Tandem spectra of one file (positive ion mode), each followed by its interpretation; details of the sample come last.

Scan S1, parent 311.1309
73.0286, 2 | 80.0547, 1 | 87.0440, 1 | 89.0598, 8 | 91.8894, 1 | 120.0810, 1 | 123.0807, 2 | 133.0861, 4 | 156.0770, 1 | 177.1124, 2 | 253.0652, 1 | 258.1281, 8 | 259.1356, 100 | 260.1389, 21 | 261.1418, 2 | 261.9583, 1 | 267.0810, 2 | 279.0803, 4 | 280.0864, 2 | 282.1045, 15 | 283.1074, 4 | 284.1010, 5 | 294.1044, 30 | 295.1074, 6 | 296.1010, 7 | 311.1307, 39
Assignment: [M+H]+ of C19H19ClN2, probably Desloratadine, Clc1ccc2c(c1)CCc1cccnc1C2=C1CCNCC1. (p = 0.81). Observed at 167 s.
Chance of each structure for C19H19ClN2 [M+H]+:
- Desloratadine, Clc1ccc2c(c1)CCc1cccnc1C2=C1CCNCC1 (0.81)
- Clc1ccc2c(c1)CCc1ccncc1C2=C1CCNCC1 (0.04)
- something else (0.15)
Peaks:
- m/z 259.1356 C19H17N+•
- m/z 282.1045 C18H17ClN+ loss of CH3N
- m/z 294.1044 C19H17ClN+ loss of NH3
- m/z 311.1307 precursor

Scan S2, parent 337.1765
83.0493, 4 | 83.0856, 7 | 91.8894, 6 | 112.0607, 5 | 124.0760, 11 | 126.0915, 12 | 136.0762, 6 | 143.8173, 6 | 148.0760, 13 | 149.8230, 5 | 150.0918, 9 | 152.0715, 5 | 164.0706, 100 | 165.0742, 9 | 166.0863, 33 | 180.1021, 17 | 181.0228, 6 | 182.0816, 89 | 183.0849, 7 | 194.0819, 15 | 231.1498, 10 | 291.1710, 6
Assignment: Ion C17H25N2O5+, likely [M+H]+ of C17H24N2O5; structure open. This scan alone may not settle the call. (p = 0.75). Observed at 178 s.
Peaks:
- m/z 83.0493 C5H7O+
- m/z 83.0856 C6H11+
- m/z 124.0760 C7H10NO+
- m/z 126.0915 C7H12NO+
- m/z 136.0762 C8H10NO+
- m/z 148.0760 C9H10NO+
- m/z 150.0918 C9H12NO+
- m/z 152.0715 C8H10NO2+
- m/z 164.0706 C9H10NO2+
- m/z 166.0863 C9H12NO2+
- m/z 180.1021 C10H14NO2+
- m/z 182.0816 C9H12NO3+
- m/z 194.0819 C10H12NO3+
- m/z 231.1498 C14H19N2O+
- m/z 291.1710 C16H23N2O3+ loss of CH2O2

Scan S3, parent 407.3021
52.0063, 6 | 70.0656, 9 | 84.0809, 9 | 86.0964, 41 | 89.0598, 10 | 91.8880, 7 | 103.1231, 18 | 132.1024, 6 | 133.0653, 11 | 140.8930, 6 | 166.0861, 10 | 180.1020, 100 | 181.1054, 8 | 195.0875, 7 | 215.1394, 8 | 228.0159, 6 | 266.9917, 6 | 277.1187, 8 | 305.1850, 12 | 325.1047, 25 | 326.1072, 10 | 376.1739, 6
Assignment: Small ions: 132.1024 C6H14NO2+, 103.1231 C5H15N2+, 89.0598 C4H9O2+, 86.0964 C5H12N+, 84.0809 C5H10N+, 70.0656 C4H8N+. Often a marker: 86.0964 (leucine or isoleucine immonium); isomers are possible. Formula candidates: C22H39N4O3+ 0.21. Observed at 164 s.

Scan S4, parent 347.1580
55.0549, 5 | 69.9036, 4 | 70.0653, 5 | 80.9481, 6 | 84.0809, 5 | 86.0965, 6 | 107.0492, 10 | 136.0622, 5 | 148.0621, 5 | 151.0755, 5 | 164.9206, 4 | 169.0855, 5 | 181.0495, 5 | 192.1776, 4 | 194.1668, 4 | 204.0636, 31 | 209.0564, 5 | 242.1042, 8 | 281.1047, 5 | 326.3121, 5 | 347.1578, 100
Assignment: Best ion formula, uncertain: C16H24N2NaO5+. This ion alone may not settle the call. (p = 0.78). Observed at 164 s.
Peaks:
- m/z 55.0549 C4H7+
- m/z 70.0653 C4H8N+
- m/z 84.0809 C5H10N+
- m/z 86.0965 C5H12N+
- m/z 107.0492 C7H7O+
- m/z 151.0755 C9H11O2+
- m/z 169.0855 C9H13O3+
- m/z 181.0495 C9H9O4+
- m/z 204.0636 C9H11NNaO3+
- m/z 209.0564 C9H9N2O4+
- m/z 347.1578 precursor

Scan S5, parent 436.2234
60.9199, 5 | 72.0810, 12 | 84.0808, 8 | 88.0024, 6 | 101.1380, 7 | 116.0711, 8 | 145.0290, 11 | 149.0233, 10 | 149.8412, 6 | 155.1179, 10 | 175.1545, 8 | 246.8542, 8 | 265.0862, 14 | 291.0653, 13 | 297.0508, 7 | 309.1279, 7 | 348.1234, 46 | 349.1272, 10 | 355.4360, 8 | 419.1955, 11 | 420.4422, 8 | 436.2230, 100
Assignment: Best ion formula, uncertain: C25H30N3O4+. (p = 0.85). Observed at 165 s.
Peaks:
- m/z 72.0810 C4H10N+
- m/z 84.0808 C5H10N+
- m/z 88.0024 C2H2NO3+
- m/z 116.0711 C5H10NO2+
- m/z 145.0290 C9H5O2+
- m/z 149.0233 C8H5O3+
- m/z 155.1179 C8H15N2O+
- m/z 265.0862 C17H13O3+
- m/z 291.0653 C18H11O4+
- m/z 309.1279 C23H17O+
- m/z 348.1234 C21H18NO4+ loss of C4H12N2
- m/z 419.1955 C25H27N2O4+ loss of NH3
- m/z 436.2230 precursor

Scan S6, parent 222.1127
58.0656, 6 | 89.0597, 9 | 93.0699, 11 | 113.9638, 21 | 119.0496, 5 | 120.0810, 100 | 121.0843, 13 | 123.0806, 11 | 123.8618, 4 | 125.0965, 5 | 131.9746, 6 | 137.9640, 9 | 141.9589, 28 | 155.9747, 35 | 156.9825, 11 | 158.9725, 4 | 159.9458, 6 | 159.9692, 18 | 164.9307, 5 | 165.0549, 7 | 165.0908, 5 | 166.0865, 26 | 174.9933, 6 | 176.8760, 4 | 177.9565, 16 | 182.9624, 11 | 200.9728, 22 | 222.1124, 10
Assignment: Tentatively 3-phenyl-2-(propanoylamino)propanoic acid, CCC(=O)NC(Cc1ccccc1)C(=O)O (C12H15NO3, [M+H]+). Much of the strong signal is not assigned to this ion. Observed at 181 s.

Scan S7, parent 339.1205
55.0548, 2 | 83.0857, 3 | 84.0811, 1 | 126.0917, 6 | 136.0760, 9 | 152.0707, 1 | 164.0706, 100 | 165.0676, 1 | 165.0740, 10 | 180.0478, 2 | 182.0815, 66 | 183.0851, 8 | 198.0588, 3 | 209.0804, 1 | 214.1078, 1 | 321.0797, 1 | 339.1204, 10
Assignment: Ion formula C18H20NaO5+; adduct and structure open. This ion alone may not settle the call. Much of the strong signal is not assigned to this ion. Observed at 184 s.

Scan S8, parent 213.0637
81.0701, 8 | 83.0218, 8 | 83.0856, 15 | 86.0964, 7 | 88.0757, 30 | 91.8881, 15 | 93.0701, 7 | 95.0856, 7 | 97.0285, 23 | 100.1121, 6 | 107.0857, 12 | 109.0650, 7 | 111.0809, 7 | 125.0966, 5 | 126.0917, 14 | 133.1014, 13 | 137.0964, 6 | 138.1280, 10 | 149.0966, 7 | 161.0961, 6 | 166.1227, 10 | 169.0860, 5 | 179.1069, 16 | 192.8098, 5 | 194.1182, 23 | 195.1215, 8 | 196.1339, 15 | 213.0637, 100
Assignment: Best ion formula, uncertain: C10H10N2NaO2+. This ion alone may not settle the call. Observed at 166 s.

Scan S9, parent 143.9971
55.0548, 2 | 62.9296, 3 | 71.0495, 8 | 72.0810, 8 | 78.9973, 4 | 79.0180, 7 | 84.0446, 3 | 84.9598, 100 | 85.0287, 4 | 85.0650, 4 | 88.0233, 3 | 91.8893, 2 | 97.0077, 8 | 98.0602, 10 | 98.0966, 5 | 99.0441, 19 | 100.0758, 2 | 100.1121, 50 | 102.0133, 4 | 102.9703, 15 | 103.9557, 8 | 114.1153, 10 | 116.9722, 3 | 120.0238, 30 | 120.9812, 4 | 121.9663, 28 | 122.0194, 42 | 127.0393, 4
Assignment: Small ions: 79.0180 C5H3O+. Observed at 168 s.

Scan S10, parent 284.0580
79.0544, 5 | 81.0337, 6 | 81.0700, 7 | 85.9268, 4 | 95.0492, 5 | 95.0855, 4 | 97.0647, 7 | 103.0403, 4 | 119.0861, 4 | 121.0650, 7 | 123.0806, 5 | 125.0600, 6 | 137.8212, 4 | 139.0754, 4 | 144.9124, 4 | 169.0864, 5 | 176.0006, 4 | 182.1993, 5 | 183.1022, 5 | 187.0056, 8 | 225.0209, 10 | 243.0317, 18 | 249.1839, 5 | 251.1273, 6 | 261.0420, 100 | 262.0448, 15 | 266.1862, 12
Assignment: Small ions: 125.0600 C7H9O2+, 123.0806 C8H11O+, 121.0650 C8H9O+, 97.0647 C6H9O+, 95.0492 C6H7O+, 81.0700 C6H9+, 81.0337 C5H5O+. Observed at 184 s.

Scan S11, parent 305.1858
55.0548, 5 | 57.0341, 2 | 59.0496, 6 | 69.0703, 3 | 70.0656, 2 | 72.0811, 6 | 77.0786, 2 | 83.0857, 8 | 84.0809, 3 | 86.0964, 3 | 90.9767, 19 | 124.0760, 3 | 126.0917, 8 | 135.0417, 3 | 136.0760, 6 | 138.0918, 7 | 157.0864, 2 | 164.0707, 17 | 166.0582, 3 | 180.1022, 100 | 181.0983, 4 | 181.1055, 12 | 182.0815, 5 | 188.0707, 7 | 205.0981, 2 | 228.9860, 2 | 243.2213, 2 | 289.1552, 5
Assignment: Small ions: 138.0918 C8H12NO+, 136.0760 C8H10NO+, 126.0917 C7H12NO+, 83.0857 C6H11+, 72.0811 C4H10N+, 59.0496 C3H7O+, 55.0548 C4H7+. Formula candidates: C17H25N2O3+ 0.34. Observed at 163 s.

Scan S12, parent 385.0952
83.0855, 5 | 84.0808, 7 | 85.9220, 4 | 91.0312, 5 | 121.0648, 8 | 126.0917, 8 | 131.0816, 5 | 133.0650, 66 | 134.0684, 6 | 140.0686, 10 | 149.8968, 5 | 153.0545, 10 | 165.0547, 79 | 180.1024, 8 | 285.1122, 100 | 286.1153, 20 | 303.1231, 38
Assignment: Small ions: 153.0545 C8H9O3+, 126.0917 C7H12NO+, 121.0648 C8H9O+, 84.0808 C5H10N+. Observed at 172 s.

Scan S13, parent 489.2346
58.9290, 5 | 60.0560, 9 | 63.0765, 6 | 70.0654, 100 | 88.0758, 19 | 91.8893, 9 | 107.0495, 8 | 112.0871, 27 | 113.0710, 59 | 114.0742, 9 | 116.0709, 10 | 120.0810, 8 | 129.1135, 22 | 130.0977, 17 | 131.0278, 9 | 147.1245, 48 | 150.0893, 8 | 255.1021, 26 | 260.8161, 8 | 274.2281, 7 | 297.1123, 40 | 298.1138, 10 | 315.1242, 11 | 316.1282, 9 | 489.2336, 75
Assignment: Ion C24H33N4O7+, likely [M+H]+ of C24H32N4O7; structure open. (p = 0.85). Observed at 166 s.
Peaks:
- m/z 70.0654 C4H8N+
- m/z 88.0758 C4H10NO+
- m/z 107.0495 C7H7O+
- m/z 112.0871 C5H10N3+
- m/z 113.0710 C5H9N2O+
- m/z 116.0709 C5H10NO2+
- m/z 120.0810 C8H10N+
- m/z 129.1135 C5H13N4+
- m/z 130.0977 C5H12N3O+
- m/z 147.1245 C5H15N4O+
- m/z 255.1021 C16H15O3+
- m/z 274.2281 C17H28N3+
- m/z 297.1123 C18H17O4+
- m/z 315.1242 C18H19O5+
- m/z 489.2336 precursor

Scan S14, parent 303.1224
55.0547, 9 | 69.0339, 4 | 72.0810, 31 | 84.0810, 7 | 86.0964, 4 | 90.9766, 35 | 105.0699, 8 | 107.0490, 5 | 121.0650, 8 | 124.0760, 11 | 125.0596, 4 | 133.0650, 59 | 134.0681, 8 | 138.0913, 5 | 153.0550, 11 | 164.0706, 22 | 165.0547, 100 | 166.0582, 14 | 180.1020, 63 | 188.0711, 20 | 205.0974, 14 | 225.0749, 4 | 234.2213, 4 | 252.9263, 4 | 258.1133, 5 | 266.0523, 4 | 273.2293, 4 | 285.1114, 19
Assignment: Ion C17H19O5+, likely [M+H]+ of C17H18O5; structure open. Much of the strong signal is not assigned to this ion. Observed at 164 s.

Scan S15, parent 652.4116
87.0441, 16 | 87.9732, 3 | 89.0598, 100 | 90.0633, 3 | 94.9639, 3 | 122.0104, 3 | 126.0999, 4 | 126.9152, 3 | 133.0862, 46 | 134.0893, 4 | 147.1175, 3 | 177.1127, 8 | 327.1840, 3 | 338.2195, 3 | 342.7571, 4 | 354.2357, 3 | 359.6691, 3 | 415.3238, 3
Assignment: [M+NH4]+ of C28H58O15, probably HO-PEG14-OH, OCCOCCOCCOCCOCCOCCOCCOCCOCCOCCOCCOCCOCCOCCO. (p = 0.84). Observed at 172 s.
Chance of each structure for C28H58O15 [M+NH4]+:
- HO-PEG14-OH, OCCOCCOCCOCCOCCOCCOCCOCCOCCOCCOCCOCCOCCOCCO (0.84)
- something else (0.16)
Peaks:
- m/z 87.0441 C4H7O2+
- m/z 89.0598 C4H9O2+ (piece *CCOCCO)
- m/z 133.0862 C6H13O3+ (piece *CCOCCOCCO)
- m/z 177.1127 C8H17O4+ (piece *CCOCCOCCOCCO)
